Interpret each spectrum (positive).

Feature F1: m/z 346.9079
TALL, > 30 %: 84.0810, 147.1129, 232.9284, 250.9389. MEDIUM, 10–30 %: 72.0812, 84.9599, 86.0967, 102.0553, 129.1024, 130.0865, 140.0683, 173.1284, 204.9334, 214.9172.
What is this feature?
By mass alone: 102.0553 C4H8NO2+, 86.0967 C5H12N+, 84.0810 C5H10N+, 72.0812 C4H10N+. Elutes at 0.3 min.

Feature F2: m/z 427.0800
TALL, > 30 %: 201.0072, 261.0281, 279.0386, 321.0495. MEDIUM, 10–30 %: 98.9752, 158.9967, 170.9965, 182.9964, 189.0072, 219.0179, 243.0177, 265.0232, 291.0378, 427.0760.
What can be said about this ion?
Tentative formulas, best first: C17H19N2O9S+ 0.39. Elutes at 0.3 min.

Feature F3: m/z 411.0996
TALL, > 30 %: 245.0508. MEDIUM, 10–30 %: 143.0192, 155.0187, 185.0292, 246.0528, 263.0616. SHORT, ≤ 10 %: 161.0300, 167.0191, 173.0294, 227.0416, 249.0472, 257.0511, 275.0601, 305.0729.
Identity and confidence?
Tentative formulas, best first: C12H19N4O12+ 0.19. Elutes at 0.3 min.

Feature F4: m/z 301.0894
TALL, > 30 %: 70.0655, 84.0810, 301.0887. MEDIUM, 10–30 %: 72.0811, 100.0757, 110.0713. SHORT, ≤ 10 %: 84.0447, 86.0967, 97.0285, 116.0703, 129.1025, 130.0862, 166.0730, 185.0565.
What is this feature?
By mass alone: 116.0703 C5H10NO2+, 86.0967 C5H12N+, 84.0810 C5H10N+, 84.0447 C4H6NO+, 72.0811 C4H10N+, 70.0655 C4H8N+. Elutes at 0.3 min.

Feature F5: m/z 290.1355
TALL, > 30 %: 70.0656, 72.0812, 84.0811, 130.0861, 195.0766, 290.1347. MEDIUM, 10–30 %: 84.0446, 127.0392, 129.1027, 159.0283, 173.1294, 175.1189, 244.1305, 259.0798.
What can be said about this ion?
Precursor loses CH2O2 to 244.1305. By mass alone: 84.0811 C5H10N+, 84.0446 C4H6NO+, 72.0812 C4H10N+, 70.0656 C4H8N+. Elutes at 0.3 min.

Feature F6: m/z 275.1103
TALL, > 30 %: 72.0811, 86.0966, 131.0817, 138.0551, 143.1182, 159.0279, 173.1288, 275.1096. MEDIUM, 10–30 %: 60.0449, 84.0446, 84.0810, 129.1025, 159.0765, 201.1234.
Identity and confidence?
By mass alone: 86.0966 C5H12N+, 84.0810 C5H10N+, 84.0446 C4H6NO+, 72.0811 C4H10N+, 60.0449 C2H6NO+. Elutes at 0.4 min.

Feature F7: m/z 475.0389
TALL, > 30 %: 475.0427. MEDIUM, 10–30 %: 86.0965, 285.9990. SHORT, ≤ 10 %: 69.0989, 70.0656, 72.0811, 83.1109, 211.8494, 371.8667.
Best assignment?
By mass alone: 86.0965 C5H12N+, 72.0811 C4H10N+, 70.0656 C4H8N+. Elutes at 1.6 min.

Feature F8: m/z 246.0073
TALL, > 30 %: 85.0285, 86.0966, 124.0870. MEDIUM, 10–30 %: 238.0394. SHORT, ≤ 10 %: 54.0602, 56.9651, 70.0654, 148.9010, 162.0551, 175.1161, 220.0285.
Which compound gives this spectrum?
By mass alone: 85.0285 C4H5O2+. Elutes at 1.6 min.

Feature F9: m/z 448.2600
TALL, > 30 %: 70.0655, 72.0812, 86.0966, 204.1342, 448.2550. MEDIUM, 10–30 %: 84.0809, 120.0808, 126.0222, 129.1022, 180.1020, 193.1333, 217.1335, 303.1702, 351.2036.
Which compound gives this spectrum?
By mass alone: 120.0808 C8H10N+, 86.0966 C5H12N+, 84.0809 C5H10N+, 72.0812 C4H10N+, 70.0655 C4H8N+. Elutes at 2.4 min.

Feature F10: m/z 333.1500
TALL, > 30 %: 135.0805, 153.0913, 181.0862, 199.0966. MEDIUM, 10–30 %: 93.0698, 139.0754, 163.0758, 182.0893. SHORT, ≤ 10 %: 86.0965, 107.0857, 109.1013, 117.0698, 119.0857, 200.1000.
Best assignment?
By mass alone: 119.0857 C9H11+, 117.0698 C9H9+, 93.0698 C7H9+, 86.0965 C5H12N+. Elutes at 2.5 min.

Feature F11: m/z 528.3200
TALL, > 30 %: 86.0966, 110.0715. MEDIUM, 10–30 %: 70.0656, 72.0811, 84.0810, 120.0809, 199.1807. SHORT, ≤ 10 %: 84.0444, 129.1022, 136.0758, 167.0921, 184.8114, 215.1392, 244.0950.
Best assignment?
By mass alone: 120.0809 C8H10N+, 86.0966 C5H12N+, 84.0810 C5H10N+, 84.0444 C4H6NO+, 72.0811 C4H10N+, 70.0656 C4H8N+. Elutes at 2.5 min.

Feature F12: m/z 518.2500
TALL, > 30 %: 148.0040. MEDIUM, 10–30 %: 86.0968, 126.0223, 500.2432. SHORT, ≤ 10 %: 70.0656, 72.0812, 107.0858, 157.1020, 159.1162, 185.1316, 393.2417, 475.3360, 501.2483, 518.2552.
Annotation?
Tentative formulas, best first: C24H41NO9P+ 0.71. Top candidate: [M+H]+ of C24H40NO9P. If C24H41NO9P+: main product ions: 500.2432 C24H39NO8P+, 393.2417 C19H38O6P+, 86.0968 C5H12N+, 72.0812 C4H10N+, 70.0656 C4H8N+. Elutes at 2.9 min.

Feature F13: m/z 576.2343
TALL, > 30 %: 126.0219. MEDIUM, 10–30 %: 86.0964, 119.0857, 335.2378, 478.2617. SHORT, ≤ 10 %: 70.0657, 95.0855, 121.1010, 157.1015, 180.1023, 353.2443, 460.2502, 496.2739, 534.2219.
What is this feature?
By mass alone: 157.1015 C12H13+, 121.1010 C9H13+, 119.0857 C9H11+, 95.0855 C7H11+, 86.0964 C5H12N+, 70.0657 C4H8N+. Elutes at 2.9 min.

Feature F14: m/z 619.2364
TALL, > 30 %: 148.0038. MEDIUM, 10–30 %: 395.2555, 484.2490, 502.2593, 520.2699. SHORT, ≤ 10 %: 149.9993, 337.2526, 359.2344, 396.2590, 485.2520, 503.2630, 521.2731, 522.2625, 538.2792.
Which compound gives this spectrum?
Tentatively 3-Sulfocholyltaurine, CC(CCC(=O)NCCS(=O)(=O)O)C1CCC2C3C(O)CC4CC(OS(=O)(=O)O)CCC4(C)C3CC(O)C12C or a related isomer (C26H45NO10S2, [M+Na]+). Likely class: Steroids and steroid derivatives. What was isolated is the M+1 isotope of that ion. Elutes at 3.0 min.

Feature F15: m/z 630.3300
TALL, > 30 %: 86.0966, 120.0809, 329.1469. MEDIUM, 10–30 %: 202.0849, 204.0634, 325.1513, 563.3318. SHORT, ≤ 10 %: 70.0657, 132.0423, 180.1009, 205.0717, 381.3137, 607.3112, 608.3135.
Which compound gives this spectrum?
By mass alone: 120.0809 C8H10N+, 86.0966 C5H12N+, 70.0657 C4H8N+. Tentative formulas, best first: C31H52NO10S+ 0.14. Elutes at 3.5 min.

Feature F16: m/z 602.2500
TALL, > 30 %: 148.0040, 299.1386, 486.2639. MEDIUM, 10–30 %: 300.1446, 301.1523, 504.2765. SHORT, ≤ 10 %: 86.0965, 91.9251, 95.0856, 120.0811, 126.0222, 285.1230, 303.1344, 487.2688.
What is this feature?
Precursor loses H3PO4 to 504.2765. By mass alone: 120.0811 C8H10N+, 86.0965 C5H12N+. Elutes at 3.8 min.

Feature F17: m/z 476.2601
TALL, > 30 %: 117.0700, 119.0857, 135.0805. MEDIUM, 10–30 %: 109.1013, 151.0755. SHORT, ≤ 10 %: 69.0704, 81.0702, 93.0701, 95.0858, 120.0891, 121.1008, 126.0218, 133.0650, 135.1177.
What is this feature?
By mass alone: 135.1177 C10H15+, 121.1008 C9H13+, 119.0857 C9H11+, 117.0700 C9H9+, 109.1013 C8H13+, 95.0858 C7H11+, 93.0701 C7H9+, 81.0702 C6H9+, 69.0704 C5H9+. Elutes at 4.0 min.

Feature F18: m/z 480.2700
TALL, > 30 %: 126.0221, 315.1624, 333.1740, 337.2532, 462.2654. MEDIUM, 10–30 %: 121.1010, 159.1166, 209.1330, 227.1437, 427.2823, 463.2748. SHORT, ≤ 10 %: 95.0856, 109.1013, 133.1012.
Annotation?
By mass alone: 159.1166 C12H15+, 133.1012 C10H13+, 121.1010 C9H13+, 109.1013 C8H13+, 95.0856 C7H11+. Elutes at 4.0 min.

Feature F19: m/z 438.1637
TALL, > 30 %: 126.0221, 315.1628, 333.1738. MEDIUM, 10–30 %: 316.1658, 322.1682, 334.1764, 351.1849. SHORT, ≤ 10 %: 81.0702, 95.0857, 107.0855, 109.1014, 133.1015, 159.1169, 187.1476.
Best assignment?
By mass alone: 133.1015 C10H13+, 109.1014 C8H13+, 95.0857 C7H11+, 81.0702 C6H9+. Elutes at 4.0 min.

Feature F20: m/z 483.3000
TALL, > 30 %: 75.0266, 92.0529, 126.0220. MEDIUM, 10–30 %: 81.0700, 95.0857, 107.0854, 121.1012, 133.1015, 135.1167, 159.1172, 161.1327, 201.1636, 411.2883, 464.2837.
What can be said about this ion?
By mass alone: 161.1327 C12H17+, 159.1172 C12H15+, 135.1167 C10H15+, 133.1015 C10H13+, 121.1012 C9H13+, 107.0854 C8H11+, 95.0857 C7H11+, 81.0700 C6H9+. Tentative formulas, best first: C24H43N4O4S+ 0.20. Elutes at 4.0 min.

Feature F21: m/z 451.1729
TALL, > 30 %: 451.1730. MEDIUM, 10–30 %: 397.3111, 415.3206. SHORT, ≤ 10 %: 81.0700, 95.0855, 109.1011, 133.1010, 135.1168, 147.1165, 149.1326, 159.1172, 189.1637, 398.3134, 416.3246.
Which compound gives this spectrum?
Tentative composition C24H28NaO7+. Another ion of the same compound would help confirm this. Elutes at 4.3 min.

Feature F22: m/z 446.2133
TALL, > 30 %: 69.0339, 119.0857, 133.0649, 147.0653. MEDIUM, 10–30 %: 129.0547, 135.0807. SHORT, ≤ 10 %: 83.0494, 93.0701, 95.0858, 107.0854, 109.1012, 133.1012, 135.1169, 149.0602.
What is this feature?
By mass alone: 135.1169 C10H15+, 133.1012 C10H13+, 119.0857 C9H11+, 109.1012 C8H13+, 107.0854 C8H11+, 95.0858 C7H11+, 93.0701 C7H9+. Tentative formulas, best first: C19H32N3O9+ 0.19. Elutes at 4.4 min.

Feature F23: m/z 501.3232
TALL, > 30 %: 95.0855 [C7H11+], 107.9668, 109.1012 [C8H13+], 119.0854 [C9H11+], 121.1010 [C9H13+], 135.1168 [C10H15+], 140.0682, 147.1166 [C11H15+], 161.1329 [C12H17+], 175.1484 [C13H19+], 187.1482 [C14H19+], 351.3051 [C26H39+], 369.3152 [C26H41O+], 437.3075 [C29H41O3+].
What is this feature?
C30H45O6+; most likely C30H44O6 as [M+H]+. No structure assigned. Elutes at 4.9 min.

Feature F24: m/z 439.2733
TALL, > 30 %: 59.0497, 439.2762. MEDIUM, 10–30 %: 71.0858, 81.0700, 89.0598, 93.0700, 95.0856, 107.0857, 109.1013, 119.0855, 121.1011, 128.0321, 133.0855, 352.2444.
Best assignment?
By mass alone: 121.1011 C9H13+, 119.0855 C9H11+, 109.1013 C8H13+, 107.0857 C8H11+, 95.0856 C7H11+, 93.0700 C7H9+, 89.0598 C4H9O2+, 81.0700 C6H9+, 71.0858 C5H11+, 59.0497 C3H7O+. Elutes at 5.1 min.

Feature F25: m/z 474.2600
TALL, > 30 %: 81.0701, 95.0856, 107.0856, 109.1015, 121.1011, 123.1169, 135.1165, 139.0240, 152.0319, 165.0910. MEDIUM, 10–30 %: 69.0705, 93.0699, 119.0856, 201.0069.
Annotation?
By mass alone: 135.1165 C10H15+, 123.1169 C9H15+, 121.1011 C9H13+, 119.0856 C9H11+, 109.1015 C8H13+, 107.0856 C8H11+, 95.0856 C7H11+, 93.0699 C7H9+, 81.0701 C6H9+, 69.0705 C5H9+. Tentative formulas, best first: C23H41NO7P+ 0.25; C25H36N3O6+ 0.09. Elutes at 5.3 min.

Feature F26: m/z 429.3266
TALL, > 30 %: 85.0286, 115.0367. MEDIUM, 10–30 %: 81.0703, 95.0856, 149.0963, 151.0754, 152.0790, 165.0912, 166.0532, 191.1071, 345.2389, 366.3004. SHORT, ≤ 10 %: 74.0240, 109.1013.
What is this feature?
By mass alone: 109.1013 C8H13+, 95.0856 C7H11+, 85.0286 C4H5O2+, 81.0703 C6H9+, 74.0240 C2H4NO2+. Elutes at 5.4 min.

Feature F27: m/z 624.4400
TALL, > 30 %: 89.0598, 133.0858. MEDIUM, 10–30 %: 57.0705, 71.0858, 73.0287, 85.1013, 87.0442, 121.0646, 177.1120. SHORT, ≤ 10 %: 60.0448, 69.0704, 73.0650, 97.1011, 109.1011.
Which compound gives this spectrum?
By mass alone: 109.1011 C8H13+, 97.1011 C7H13+, 89.0598 C4H9O2+, 87.0442 C4H7O2+, 85.1013 C6H13+, 73.0287 C3H5O2+, 71.0858 C5H11+, 69.0704 C5H9+, 60.0448 C2H6NO+, 57.0705 C4H9+. Elutes at 5.4 min.

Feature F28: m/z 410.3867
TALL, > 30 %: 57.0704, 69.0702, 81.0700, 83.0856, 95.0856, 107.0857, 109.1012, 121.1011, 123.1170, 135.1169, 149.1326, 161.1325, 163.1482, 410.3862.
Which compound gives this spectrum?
C30H49+; most likely C30H50O as [M+H-H2O]+. No structure assigned. What was isolated is the M+1 isotope of that ion. Elutes at 5.8 min.

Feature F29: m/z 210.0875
TALL, > 30 %: 150.0663 [C7H8N3O+]. MEDIUM, 10–30 %: 59.0609 [C2H7N2+], 150.1022, 151.0867 [C8H11N2O+], 168.0766 [C7H10N3O2+]. SHORT, ≤ 10 %: 80.9480, 82.9451, 109.0761 [C6H9N2+], 110.0965 [C7H12N+], 124.0870 [C6H10N3+], 151.0698, 151.1228, 152.0819 [C7H10N3O+], 168.1127.
What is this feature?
C9H12N3O3+; most likely C9H11N3O3 as [M+H]+. No structure assigned. Elutes at 7.7 min.

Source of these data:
Organism or sample type: Mus musculus
MS platform: Q Exactive
Preparation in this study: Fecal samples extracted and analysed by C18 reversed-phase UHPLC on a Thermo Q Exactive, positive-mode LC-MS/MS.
Method: C18 RP UHPLC, Q Exactive, positive mode
Material: feces
Medium: high-fat diet
Strain: C57BL/6N
Treatment: sleep disruption
Time: day 4 of sleep disruption
Latitude and longitude as deposited: 42.06 N, 87.67 W
Dataset: ONR MouseStudy
Accession: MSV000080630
